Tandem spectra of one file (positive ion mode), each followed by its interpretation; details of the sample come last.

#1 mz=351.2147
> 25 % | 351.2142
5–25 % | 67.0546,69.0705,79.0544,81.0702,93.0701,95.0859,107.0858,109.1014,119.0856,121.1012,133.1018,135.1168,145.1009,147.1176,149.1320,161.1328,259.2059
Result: By mass alone: 161.1328 C12H17+, 145.1009 C11H13+, 119.0856 C9H11+, 109.1014 C8H13+, 107.0858 C8H11+, 95.0859 C7H11+, 93.0701 C7H9+, 81.0702 C6H9+, 79.0544 C6H7+, 69.0705 C5H9+, 67.0546 C5H7+. Formula: undetermined. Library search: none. RT = 4.9 min

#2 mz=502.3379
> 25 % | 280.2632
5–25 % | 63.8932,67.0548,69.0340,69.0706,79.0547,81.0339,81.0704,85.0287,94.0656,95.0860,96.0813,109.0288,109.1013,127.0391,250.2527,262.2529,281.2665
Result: By mass alone: 127.0391 C6H7O3+, 109.1013 C8H13+, 109.0288 C6H5O2+, 96.0813 C6H10N+, 95.0860 C7H11+, 94.0656 C6H8N+, 85.0287 C4H5O2+, 81.0704 C6H9+, 81.0339 C5H5O+, 79.0547 C6H7+, 69.0706 C5H9+, 69.0340 C4H5O+, 67.0548 C5H7+. Formula: undetermined. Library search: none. RT = 4.7 min

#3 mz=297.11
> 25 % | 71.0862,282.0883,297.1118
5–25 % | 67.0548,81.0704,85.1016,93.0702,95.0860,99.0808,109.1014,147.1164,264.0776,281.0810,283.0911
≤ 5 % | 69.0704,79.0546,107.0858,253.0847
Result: By mass alone: 109.1014 C8H13+, 107.0858 C8H11+, 99.0808 C6H11O+, 95.0860 C7H11+, 93.0702 C7H9+, 85.1016 C6H13+, 81.0704 C6H9+, 79.0546 C6H7+, 71.0862 C5H11+, 69.0704 C5H9+, 67.0548 C5H7+. Formula: undetermined. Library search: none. RT = 4.9 min

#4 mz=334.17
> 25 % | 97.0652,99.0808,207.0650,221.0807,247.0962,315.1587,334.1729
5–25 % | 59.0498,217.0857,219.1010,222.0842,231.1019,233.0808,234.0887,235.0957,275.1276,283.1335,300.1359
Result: Likely calcium adduct ion: CaC14H31N2O2Cl+. (p = 0.63). RT = 4.8 min

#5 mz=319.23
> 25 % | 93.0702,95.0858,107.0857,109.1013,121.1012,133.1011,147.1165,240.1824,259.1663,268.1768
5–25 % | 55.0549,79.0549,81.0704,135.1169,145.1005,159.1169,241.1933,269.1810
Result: By mass alone: 109.1013 C8H13+, 107.0857 C8H11+, 95.0858 C7H11+, 93.0702 C7H9+, 81.0704 C6H9+, 79.0549 C6H7+, 55.0549 C4H7+. Formula: undetermined. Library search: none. RT = 4.6 min

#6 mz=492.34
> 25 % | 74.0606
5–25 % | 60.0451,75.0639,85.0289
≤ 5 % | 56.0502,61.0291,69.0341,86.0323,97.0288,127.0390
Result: By mass alone: 85.0289 C4H5O2+, 74.0606 C3H8NO+, 60.0451 C2H6NO+. Formula: undetermined. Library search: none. RT = 4.8 min

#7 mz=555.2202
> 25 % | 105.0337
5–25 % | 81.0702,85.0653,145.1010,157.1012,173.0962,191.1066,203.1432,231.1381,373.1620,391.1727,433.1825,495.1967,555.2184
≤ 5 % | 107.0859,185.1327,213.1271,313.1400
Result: By mass alone: 157.1012 C12H13+, 145.1010 C11H13+, 85.0653 C5H9O+, 81.0702 C6H9+. Formula: undetermined. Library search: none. RT = 4.8 min

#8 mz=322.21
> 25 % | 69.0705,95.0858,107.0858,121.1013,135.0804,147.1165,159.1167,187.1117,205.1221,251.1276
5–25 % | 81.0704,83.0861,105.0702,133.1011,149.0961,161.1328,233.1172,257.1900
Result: Ion C19H29O4+, likely [M+H]+ of C19H28O4; structure open. What was isolated is the M+1 isotope of that ion. (p = 0.74). RT = 4.6 min

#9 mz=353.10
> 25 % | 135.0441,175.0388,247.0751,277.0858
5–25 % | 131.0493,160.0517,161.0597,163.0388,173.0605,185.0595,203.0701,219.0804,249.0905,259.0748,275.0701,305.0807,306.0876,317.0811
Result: Formula: undetermined. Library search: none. RT = 4.7 min

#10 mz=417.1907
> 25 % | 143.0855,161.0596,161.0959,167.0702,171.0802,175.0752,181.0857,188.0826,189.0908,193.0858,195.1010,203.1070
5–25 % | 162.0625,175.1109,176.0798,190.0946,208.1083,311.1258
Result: By mass alone: 143.0855 C11H11+. Formula: undetermined. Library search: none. RT = 4.7 min

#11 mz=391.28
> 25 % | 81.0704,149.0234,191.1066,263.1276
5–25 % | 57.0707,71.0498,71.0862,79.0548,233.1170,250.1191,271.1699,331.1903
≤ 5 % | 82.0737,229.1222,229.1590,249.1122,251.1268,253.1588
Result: By mass alone: 81.0704 C6H9+, 79.0548 C6H7+, 71.0862 C5H11+, 71.0498 C4H7O+. Formula: undetermined. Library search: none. RT = 4.6 min

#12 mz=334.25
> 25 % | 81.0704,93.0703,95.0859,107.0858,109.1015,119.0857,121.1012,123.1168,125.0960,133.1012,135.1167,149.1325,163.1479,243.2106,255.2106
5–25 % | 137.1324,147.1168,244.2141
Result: By mass alone: 163.1479 C12H19+, 149.1325 C11H17+, 137.1324 C10H17+, 125.0960 C8H13O+, 119.0857 C9H11+, 109.1015 C8H13+, 107.0858 C8H11+, 95.0859 C7H11+, 93.0703 C7H9+, 81.0704 C6H9+. Formula: undetermined. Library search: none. RT = 4.7 min

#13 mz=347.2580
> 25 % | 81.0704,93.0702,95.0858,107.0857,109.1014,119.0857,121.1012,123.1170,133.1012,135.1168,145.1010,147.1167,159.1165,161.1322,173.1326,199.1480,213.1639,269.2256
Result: By mass alone: 173.1326 C13H17+, 161.1322 C12H17+, 159.1165 C12H15+, 145.1010 C11H13+, 119.0857 C9H11+, 109.1014 C8H13+, 107.0857 C8H11+, 95.0858 C7H11+, 93.0702 C7H9+, 81.0704 C6H9+. Formula: undetermined. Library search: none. RT = 4.9 min

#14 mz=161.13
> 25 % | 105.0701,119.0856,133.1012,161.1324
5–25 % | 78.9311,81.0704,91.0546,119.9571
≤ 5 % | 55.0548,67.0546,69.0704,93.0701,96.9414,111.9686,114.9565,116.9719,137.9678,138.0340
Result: By mass alone: 81.0704 C6H9+, 69.0704 C5H9+, 67.0546 C5H7+, 55.0548 C4H7+. Formula: undetermined. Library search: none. RT = 4.7 min

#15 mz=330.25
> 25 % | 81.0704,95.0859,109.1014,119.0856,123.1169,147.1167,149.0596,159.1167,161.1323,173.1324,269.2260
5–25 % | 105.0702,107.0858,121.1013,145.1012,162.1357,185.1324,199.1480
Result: Tentative composition C22H33O2+. What was isolated is the M+1 isotope of that ion. (p = 0.76). RT = 4.7 min

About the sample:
Source: Euphorbiaceae
MS platform: Q-Exactive Plus
Preparation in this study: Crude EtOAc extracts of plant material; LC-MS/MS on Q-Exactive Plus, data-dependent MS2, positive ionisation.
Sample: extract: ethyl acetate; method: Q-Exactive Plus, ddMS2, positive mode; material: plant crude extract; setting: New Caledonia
Data set: New Caledonian Euphorbiaceae part2
MassIVE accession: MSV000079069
